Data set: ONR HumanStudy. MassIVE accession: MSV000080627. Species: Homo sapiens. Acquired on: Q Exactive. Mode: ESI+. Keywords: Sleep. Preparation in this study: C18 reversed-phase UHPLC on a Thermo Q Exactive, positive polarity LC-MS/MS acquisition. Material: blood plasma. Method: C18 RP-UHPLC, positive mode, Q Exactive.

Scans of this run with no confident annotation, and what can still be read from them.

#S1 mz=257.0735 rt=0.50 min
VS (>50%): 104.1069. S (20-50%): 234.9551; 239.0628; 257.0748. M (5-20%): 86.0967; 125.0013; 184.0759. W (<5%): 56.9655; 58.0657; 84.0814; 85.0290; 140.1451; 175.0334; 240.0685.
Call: [M+Na]+ of C8H14N2O6; best candidate, uncertain: Ethylenediaminetriacetic acid, O=C(O)CNCCN(CC(=O)O)CC(=O)O. This ion alone may not settle the call.
Assigned peaks: 257.0748 precursor; 239.0628 C8H12N2NaO5+; 104.1069 C5H14NO+; 86.0967 C5H12N+

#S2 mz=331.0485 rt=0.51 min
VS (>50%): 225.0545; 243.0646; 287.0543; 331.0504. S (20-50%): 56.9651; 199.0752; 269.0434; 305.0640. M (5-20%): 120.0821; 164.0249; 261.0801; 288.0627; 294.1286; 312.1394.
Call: Likely calcium adduct ion: CaC15H15O6+.

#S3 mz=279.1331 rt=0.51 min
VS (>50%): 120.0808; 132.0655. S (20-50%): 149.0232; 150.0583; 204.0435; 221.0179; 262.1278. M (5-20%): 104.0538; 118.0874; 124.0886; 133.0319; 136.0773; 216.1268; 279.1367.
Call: [M+H]+ of C14H18N2O4; probably NC(Cc1ccccc1)C(=O)N1CC(O)CC1C(=O)O or a near isomer.
Assigned peaks: 279.1367 precursor; 216.1268 C13H16N2O+•; 149.0232 C8H5O3+; 132.0655 C5H10NO3+; 120.0808 C8H10N+
Structure candidates for C14H18N2O4 [M+H]+, most likely first: 0.73 NC(Cc1ccccc1)C(=O)N1CC(O)CC1C(=O)O; 0.27 something else

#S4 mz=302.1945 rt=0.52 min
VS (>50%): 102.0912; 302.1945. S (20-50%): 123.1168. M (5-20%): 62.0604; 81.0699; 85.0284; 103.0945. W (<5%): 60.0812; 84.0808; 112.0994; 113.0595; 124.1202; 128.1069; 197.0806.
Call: [M+H]+ of C15H27NO5; best candidate, uncertain: CC1(C)CC(OC(=O)CCC(=O)O)CC(C)(C)N1CCO.
Assigned peaks: 302.1945 precursor; 123.1168 C9H15+; 102.0912 C5H12NO+; 85.0284 C4H5O2+; 81.0699 C6H9+; 62.0604 C2H8NO+
Structure candidates for C15H27NO5 [M+H]+, most likely first: 0.65 CC1(C)CC(OC(=O)CCC(=O)O)CC(C)(C)N1CCO; 0.05 CC1(C)CC(O)CC(C)(C)N1CCOC(=O)CCC(=O)O; 0.04 CCON1C(C)(C)CC(OC(=O)CCC(=O)O)CC1(C)C; 0.03 CC(O)N1C(C)(C)CC(OC(=O)CCC(=O)O)CC1(C)C; 0.23 something else

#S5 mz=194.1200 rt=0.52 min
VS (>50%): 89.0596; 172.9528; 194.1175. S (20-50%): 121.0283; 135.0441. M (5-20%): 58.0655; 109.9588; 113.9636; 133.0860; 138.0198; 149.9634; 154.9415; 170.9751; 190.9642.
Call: C11H16NO2+; most likely C11H15NO2 as [M+H]+. No structure assigned.

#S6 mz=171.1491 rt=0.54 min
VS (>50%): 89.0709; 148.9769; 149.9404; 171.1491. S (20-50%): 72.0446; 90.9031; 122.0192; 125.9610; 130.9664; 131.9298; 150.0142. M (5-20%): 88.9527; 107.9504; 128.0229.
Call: Tentative composition C9H19N2O+. Some main peaks are unassigned, so the spectrum may be mixed.

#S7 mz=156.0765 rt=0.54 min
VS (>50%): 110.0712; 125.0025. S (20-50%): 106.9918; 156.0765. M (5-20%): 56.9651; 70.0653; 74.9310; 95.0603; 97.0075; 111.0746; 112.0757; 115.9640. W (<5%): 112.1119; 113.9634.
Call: Likely histidine, NC(Cc1c[nH]cn1)C(=O)O (C6H9N3O2, [M+H]+).

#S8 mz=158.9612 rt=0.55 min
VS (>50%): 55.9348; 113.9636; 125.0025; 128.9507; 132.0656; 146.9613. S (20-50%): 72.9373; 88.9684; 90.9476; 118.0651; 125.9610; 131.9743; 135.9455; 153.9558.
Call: Likely inorganic or metal-containing ion.

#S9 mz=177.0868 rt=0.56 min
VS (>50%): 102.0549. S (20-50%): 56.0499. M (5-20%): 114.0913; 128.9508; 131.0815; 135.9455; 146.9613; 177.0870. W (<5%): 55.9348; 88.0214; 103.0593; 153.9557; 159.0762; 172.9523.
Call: [M+H]+ of C6H12N2O4; best candidate, uncertain: Ethylenediaminediacetic acid, O=C(O)CNCCNCC(=O)O. Likely class: Carboxylic acids and derivatives. This scan alone may not settle the call.
Assigned peaks: 177.0870 precursor; 159.0762 C6H11N2O3+; 131.0815 C5H11N2O2+; 102.0549 C4H8NO2+; 56.0499 C3H6N+
Structure candidates for C6H12N2O4 [M+H]+, most likely first: 0.57 Ethylenediaminediacetic acid, O=C(O)CNCCNCC(=O)O; 0.05 2-amino-4-(2-aminoacetyl)oxybutanoic acid, NCC(=O)OCCC(N)C(=O)O; 0.38 something else

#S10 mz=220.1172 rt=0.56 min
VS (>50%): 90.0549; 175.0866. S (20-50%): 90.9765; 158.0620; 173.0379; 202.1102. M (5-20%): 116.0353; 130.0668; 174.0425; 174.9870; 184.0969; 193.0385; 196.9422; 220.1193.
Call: Composition C9H18NO5+; not identified further. Some main peaks are unassigned, so the spectrum may be mixed.

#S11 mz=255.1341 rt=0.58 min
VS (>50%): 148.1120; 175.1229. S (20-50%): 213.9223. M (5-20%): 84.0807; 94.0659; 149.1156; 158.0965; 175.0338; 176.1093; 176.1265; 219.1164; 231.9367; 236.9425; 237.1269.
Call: [M+H]+ of C12H18N2O4; best candidate, uncertain: pyrraline, NC(CCCCn1c(C=O)ccc1CO)C(=O)O.
Assigned peaks: 175.1229 C11H15N2+; 158.0965 C11H12N+; 148.1120 C10H14N+; 94.0659 C6H8N+; 84.0807 C5H10N+
Structure candidates for C12H18N2O4 [M+H]+, most likely first: 0.68 pyrraline, NC(CCCCn1c(C=O)ccc1CO)C(=O)O; 0.32 something else

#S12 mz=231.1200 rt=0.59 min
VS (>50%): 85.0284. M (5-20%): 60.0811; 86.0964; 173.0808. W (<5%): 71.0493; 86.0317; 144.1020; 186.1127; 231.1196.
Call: Low-mass fragments fit 86.0964 C5H12N+. Formula: undetermined. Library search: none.

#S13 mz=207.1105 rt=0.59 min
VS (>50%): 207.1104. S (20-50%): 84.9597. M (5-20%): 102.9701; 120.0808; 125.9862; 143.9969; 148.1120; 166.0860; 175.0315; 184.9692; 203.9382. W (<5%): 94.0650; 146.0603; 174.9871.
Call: Tentative composition C9H16N2NaO2+. This ion alone may not settle the call.

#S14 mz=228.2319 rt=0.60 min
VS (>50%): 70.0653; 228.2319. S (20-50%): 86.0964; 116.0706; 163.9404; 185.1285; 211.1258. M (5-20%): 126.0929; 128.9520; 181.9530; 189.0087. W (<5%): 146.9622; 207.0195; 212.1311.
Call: Tentative composition C14H30NO+. This scan alone may not settle the call.

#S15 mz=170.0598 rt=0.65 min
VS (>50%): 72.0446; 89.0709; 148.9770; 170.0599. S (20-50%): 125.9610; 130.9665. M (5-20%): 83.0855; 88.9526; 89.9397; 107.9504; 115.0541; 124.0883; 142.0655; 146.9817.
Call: Tentative composition C11H8NO+. This ion alone may not settle the call. Some main peaks are unassigned, so the spectrum may be mixed.

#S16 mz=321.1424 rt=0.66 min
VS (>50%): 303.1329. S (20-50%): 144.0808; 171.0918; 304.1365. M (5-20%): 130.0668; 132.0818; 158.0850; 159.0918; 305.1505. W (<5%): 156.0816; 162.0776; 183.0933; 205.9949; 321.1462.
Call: Neutral losses: H2O to 303.1329. Tentative formulas, best first: C16H21N2O5+ 0.59. Top candidate: [M+H]+ of C16H20N2O5. If C16H21N2O5+: assigned ions: 303.1329 C16H19N2O4+, 171.0918 C11H11N2+, 159.0918 C10H11N2+, 144.0808 C10H10N+. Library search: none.

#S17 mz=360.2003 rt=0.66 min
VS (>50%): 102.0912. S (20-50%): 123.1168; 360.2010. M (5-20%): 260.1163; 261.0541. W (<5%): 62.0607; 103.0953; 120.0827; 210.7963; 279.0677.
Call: C17H30NO7+; most likely C17H29NO7 as [M+H]+. No structure assigned.
Assigned peaks: 360.2010 precursor; 123.1168 C9H15+; 102.0912 C5H12NO+
Structure candidates for C17H29NO7 [M+H]+, most likely first: 0.13 CC1(C)CC(OC(=O)CC(CC(=O)O)C(=O)O)CC(C)(C)N1CCO (in silico); 0.87 something else

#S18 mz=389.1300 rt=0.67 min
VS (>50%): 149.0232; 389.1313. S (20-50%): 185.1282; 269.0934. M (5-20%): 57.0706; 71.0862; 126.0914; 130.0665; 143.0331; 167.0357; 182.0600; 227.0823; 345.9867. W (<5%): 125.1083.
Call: Tentative composition C17H22N2NaO7+.
Assigned peaks: 389.1313 precursor; 269.0934 C15H13N2O3+; 185.1282 C9H17N2O2+; 182.0600 C12H8NO+; 149.0232 C8H5O3+; 143.0331 C6H7O4+; 126.0914 C7H12NO+; 71.0862 C5H11+; 57.0706 C4H9+
Structure candidates for C17H22N2O7 [M+Na]+, most likely first: 0.18 O=CC(NC(Cc1c[nH]c2ccccc12)C(=O)O)C(O)C(O)C(O)CO (in silico); 0.82 something else

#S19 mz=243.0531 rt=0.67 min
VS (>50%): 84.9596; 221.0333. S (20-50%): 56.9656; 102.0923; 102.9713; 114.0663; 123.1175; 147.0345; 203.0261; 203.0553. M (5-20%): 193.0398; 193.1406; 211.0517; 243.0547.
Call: Formula: undetermined. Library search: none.

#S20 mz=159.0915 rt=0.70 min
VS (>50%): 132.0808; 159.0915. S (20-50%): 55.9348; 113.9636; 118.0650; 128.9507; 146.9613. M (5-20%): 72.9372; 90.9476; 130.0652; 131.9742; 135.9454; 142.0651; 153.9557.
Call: Composition C10H11N2+; not identified further.

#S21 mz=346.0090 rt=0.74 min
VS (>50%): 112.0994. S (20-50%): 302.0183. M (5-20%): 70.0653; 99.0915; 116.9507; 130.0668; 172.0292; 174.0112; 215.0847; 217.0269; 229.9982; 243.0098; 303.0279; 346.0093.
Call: Neutral losses: CO2 to 302.0183. Low-mass fragments fit 99.0915 C5H11N2+, 70.0653 C4H8N+. Formula: undetermined. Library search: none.

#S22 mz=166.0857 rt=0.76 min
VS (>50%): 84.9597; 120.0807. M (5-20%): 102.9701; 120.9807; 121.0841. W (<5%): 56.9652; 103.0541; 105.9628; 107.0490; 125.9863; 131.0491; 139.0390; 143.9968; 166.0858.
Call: Tentative composition C9H12NO2+. This scan alone may not settle the call. Some main peaks are unassigned, so the spectrum may be mixed.

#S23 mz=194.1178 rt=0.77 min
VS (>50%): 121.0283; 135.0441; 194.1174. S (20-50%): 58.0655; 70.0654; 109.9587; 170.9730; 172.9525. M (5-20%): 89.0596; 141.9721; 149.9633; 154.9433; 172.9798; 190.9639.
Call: Tentative composition C11H16NO2+. May be an in-source fragment.
Assigned peaks: 194.1174 precursor; 135.0441 C8H7O2+; 121.0283 C7H5O2+; 70.0654 C4H8N+; 58.0655 C3H8N+

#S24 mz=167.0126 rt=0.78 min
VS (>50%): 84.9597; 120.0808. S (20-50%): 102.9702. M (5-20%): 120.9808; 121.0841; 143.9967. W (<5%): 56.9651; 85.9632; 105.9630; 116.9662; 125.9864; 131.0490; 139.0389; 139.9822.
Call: Likely calcium adduct ion: CaC5H7N2O2+.

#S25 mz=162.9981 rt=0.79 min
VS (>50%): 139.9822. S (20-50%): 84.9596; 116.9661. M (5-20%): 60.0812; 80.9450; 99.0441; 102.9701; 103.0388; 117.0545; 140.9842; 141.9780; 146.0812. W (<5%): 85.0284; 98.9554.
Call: Likely inorganic or metal-containing ion. This scan alone may not settle the call.

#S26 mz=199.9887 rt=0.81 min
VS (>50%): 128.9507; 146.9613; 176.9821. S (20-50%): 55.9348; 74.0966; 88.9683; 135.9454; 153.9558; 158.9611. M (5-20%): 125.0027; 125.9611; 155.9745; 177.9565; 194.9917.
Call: Likely inorganic or metal-containing ion.

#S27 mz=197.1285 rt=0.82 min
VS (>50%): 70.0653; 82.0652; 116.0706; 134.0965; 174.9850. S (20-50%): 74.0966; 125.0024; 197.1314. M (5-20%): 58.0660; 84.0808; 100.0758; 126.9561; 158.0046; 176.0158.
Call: C10H17N2O2+; most likely C10H16N2O2 as [M+H]+. No structure assigned. This scan alone may not settle the call.
Assigned peaks: 134.0965 C9H12N+; 116.0706 C5H10NO2+; 100.0758 C5H10NO+; 84.0808 C5H10N+; 82.0652 C5H8N+; 74.0966 C4H12N+; 70.0653 C4H8N+; 58.0660 C3H8N+

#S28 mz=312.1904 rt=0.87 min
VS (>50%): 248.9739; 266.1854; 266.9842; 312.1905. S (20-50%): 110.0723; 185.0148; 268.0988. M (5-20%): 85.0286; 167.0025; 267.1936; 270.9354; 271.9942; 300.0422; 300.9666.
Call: Tentative composition C15H26N3O4+. This spectrum alone may not be enough to confirm it.

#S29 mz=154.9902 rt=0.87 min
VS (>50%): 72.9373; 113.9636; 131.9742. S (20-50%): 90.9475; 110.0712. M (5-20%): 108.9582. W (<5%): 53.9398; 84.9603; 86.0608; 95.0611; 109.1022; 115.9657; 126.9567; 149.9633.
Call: Likely inorganic or metal-containing ion.
